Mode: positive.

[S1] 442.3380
- 59.050(100) <C3H7O+>
- 117.091(65) <C6H13O2+>
- 175.133(25) <C9H19O3+>
- 57.034(10) <C3H5O+>
- 233.174(9)
- 115.076(4) <C6H11O2+>
- 425.311(4)
- 251.184(3)
Result: [M+NH4]+ of C21H44O8, probably PPG (7), CC(O)COC(C)COC(C)COC(C)COC(C)COC(C)COC(C)CO. Estimated probability 0.86. Retention time: 374 s.
Candidates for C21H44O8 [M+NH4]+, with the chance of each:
0.86 PPG (7), CC(O)COC(C)COC(C)COC(C)COC(C)COC(C)COC(C)CO
0.03 CC(O)COCC(C)OCC(C)OCC(C)OCC(C)OCC(C)OCC(C)O
0.11 not listed

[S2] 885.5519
- 607.255(100) <C35H35N4O6+>
- 547.234(97) <C33H31N4O4+>
- 606.246(27) <C35H34N4O6+•>
- 885.552(15) <C55H73N4O6+ (precursor)>
- 579.260(13) <C34H35N4O5+>
- 857.555(6)
- 593.275(3)
Result: Tentatively Pheophytin-b, C=Cc1c(C)c2cc3nc(c4c5[nH]c(cc6nc(cc1[nH]2)C(C=O)=C6CC)c(C)c5C(=O)C4C(=O)OC)C(CCC(=O)OCC=C(C)CCCC(C)CCCC(C)CCCC(C)C)C3C or a related isomer (C55H72N4O6, [M+H]+). Estimated probability 0.67. Retention time: 479 s.
Candidates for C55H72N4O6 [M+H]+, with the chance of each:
0.67 Pheophytin-b, C=Cc1c(C)c2cc3nc(c4c5[nH]c(cc6nc(cc1[nH]2)C(C=O)=C6CC)c(C)c5C(=O)C4C(=O)OC)C(CCC(=O)OCC=C(C)CCCC(C)CCCC(C)CCCC(C)C)C3C
0.33 not listed

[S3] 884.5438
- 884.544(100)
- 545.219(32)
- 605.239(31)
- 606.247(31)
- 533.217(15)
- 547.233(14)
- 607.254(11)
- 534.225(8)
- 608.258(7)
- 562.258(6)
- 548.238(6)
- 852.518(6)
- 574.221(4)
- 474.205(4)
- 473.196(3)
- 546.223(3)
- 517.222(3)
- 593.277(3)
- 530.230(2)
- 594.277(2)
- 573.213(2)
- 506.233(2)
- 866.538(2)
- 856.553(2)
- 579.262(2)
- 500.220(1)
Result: Tentative composition C55H71N4O6+. What was isolated is the M+1 isotope of that ion. Estimated probability 0.65. Retention time: 471 s.

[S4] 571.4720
- 571.472(100) <C37H63O4+ (precursor)>
- 83.086(35) <C6H11+>
- 97.102(35) <C7H13+>
- 69.071(29) <C5H9+>
- 121.101(23) <C9H13+>
- 81.070(22) <C6H9+>
- 93.070(21) <C7H9+>
- 95.086(21) <C7H11+>
- 57.071(16) <C4H9+>
- 111.117(15) <C8H15+>
- 135.117(14) <C10H15+>
- 107.086(14) <C8H11+>
- 67.055(13) <C5H7+>
- 55.055(13) <C4H7+>
- 79.055(13) <C6H7+>
- 109.102(10) <C8H13+>
- 71.086(9) <C5H11+>
- 133.101(7) <C10H13+>
- 119.086(7) <C9H11+>
- 131.086(7) <C10H11+>
- 149.133(7) <C11H17+>
- 261.222(6) <C18H29O+>
- 105.070(6) <C8H9+>
- 161.132(6) <C12H17+>
- 91.055(6) <C7H7+>
- 85.102(5) <C6H13+>
- 147.117(5) <C11H15+>
- 145.101(4) <C11H13+>
Result: Tentative composition C37H63O4+. Retention time: 457 s.

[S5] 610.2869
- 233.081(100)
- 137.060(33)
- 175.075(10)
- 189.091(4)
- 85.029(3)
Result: Tentative formulas, best first: C30H44NO12+ 0.61. Under C30H44NO12+: fragment formulas: 233.081 C13H13O4+, 175.075 C11H11O2+, 137.060 C8H9O2+. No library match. Retention time: 375 s.

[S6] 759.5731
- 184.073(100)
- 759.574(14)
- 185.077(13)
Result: [M+H]+ of PC 34:2, C42H80NO8P. What was isolated is the M+1 isotope of that ion. Estimated probability 0.92. Retention time: 491 s.

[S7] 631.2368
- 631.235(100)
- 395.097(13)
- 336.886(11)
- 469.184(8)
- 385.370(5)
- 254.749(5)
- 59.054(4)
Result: The ion is C30H40NaO13+. Retention time: 360 s.

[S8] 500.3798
- 59.050(100) <C3H7O+>
- 117.091(49) <C6H13O2+>
- 175.132(26) <C9H19O3+>
- 336.908(13)
- 57.034(7) <C3H5O+>
- 336.871(6)
- 394.056(5)
- 323.125(4)
- 72.068(4)
- 77.034(4)
- 378.464(4)
- 101.096(4)
Result: [M+NH4]+ of C24H50O9, probably PPG (8), CC(O)COC(C)COC(C)COC(C)COC(C)COC(C)COC(C)COC(C)CO. Estimated probability 0.71. Retention time: 398 s.
Candidates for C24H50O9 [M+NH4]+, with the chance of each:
0.71 PPG (8), CC(O)COC(C)COC(C)COC(C)COC(C)COC(C)COC(C)COC(C)CO
0.06 CC(O)COC(C)COC(C)COC(C)COCC(C)OCC(C)OCC(C)OCC(C)O
0.23 not listed

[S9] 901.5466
- 623.250(100) <C35H35N4O7+>
- 563.229(76) <C33H31N4O5+>
- 622.241(28) <C35H34N4O7+•>
- 901.546(19) <C55H73N4O7+ (precursor)>
- 605.239(14) <C35H33N4O6+>
- 545.218(7) <C33H29N4O4+>
Result: Tentatively C=CC1=C(C)C2=NC1=CC1=NC(=C(CC)C1=CO)C=c1[nH]c3c(c1C)C(=O)C(O)(C(=O)OC)C=3C1=NC(=C2)C(C)C1CCC(=O)OCC=C(C)CCCC(C)CCCC(C)CCCC(C)C or a related isomer (C55H72N4O7, [M+H]+). Estimated probability 0.51. Retention time: 470 s.
Candidates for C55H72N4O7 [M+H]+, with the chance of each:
0.51 C=CC1=C(C)C2=NC1=CC1=NC(=C(CC)C1=CO)C=c1[nH]c3c(c1C)C(=O)C(O)(C(=O)OC)C=3C1=NC(=C2)C(C)C1CCC(=O)OCC=C(C)CCCC(C)CCCC(C)CCCC(C)C
0.49 not listed

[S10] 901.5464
- 623.249(100) <C35H35N4O7+>
- 563.229(75) <C33H31N4O5+>
- 622.241(27) <C35H34N4O7+•>
- 901.545(22) <C55H73N4O7+ (precursor)>
- 605.240(14) <C35H33N4O6+>
- 545.220(6) <C33H29N4O4+>
- 579.255(3)
Result: Tentatively C=CC1=C(C)C2=NC1=CC1=NC(=C(CC)C1=CO)C=c1[nH]c3c(c1C)C(=O)C(O)(C(=O)OC)C=3C1=NC(=C2)C(C)C1CCC(=O)OCC=C(C)CCCC(C)CCCC(C)CCCC(C)C or a related isomer (C55H72N4O7, [M+H]+). Estimated probability 0.51. Retention time: 495 s.
Candidates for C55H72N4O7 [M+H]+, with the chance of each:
0.51 C=CC1=C(C)C2=NC1=CC1=NC(=C(CC)C1=CO)C=c1[nH]c3c(c1C)C(=O)C(O)(C(=O)OC)C=3C1=NC(=C2)C(C)C1CCC(=O)OCC=C(C)CCCC(C)CCCC(C)CCCC(C)C
0.49 not listed

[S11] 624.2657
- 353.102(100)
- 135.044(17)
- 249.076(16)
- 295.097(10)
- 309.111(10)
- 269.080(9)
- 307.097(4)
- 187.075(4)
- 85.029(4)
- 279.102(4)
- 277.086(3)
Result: Ion C30H42NO13+, likely [M+NH4]+ of C30H38O13; structure open. Much of the strong signal is not assigned to this ion. Retention time: 399 s.

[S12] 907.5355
- 553.221(100) <C33H30N4NaO3+>
- 629.236(17) <C35H34N4NaO6+>
- 907.532(12) <C55H72N4NaO6+ (precursor)>
- 597.213(4)
Result: Tentative composition C55H72N4NaO6+. Estimated probability 0.63. Retention time: 506 s.
Candidates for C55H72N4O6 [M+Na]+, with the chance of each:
0.30 Pheophytin-b, C=Cc1c(C)c2cc3nc(c4c5[nH]c(cc6nc(cc1[nH]2)C(C=O)=C6CC)c(C)c5C(=O)C4C(=O)OC)C(CCC(=O)OCC=C(C)CCCC(C)CCCC(C)CCCC(C)C)C3C
0.70 not listed

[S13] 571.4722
- 571.472(100) <C37H63O4+ (precursor)>
- 97.102(40) <C7H13+>
- 83.086(39) <C6H11+>
- 69.071(32) <C5H9+>
- 81.070(25) <C6H9+>
- 121.101(24) <C9H13+>
- 95.086(23) <C7H11+>
- 93.070(21) <C7H9+>
- 67.055(19) <C5H7+>
- 55.055(17) <C4H7+>
- 79.055(16) <C6H7+>
- 107.086(15) <C8H11+>
- 135.117(15) <C10H15+>
- 57.071(15) <C4H9+>
- 111.117(14) <C8H15+>
- 109.101(13) <C8H13+>
- 71.086(12) <C5H11+>
- 133.101(8) <C10H13+>
- 119.086(8) <C9H11+>
- 261.222(7) <C18H29O+>
- 149.133(7) <C11H17+>
- 131.086(6) <C10H11+>
- 91.055(6) <C7H7+>
- 105.070(6) <C8H9+>
- 147.117(5) <C11H15+>
- 173.133(4) <C13H17+>
- 145.102(4) <C11H13+>
- 85.102(4) <C6H13+>
Result: Tentative composition C37H63O4+. Retention time: 505 s.

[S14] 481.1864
- 137.060(100) <C8H9O2+>
- 297.112(29) <C18H17O4+ loss of C9H12O4>
- 315.123(25) <C18H19O5+ loss of C9H10O3>
- 193.086(16) <C11H13O3+>
- 265.086(11) <C17H13O3+>
- 285.113(10) <C17H17O4+ loss of C10H12O4>
- 329.175(9) <C20H25O4+ loss of C7H4O4>
- 191.143(9) <C13H19O+>
- 133.101(7) <C10H13+>
- 341.175(5) <C21H25O4+ loss of C6H4O4>
- 336.891(5)
- 123.044(5) <C7H7O2+>
- 299.091(5) <C17H15O5+ loss of C10H14O3>
- 137.096(4) <C9H13O+>
- 271.096(3)
- 309.111(3)
- 165.055(3)
Result: Tentative composition C27H29O8+. Estimated probability 0.86. Retention time: 371 s.

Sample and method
Species: Sequoiadendron giganteum
MS platform: Orbitrap Fusion
Run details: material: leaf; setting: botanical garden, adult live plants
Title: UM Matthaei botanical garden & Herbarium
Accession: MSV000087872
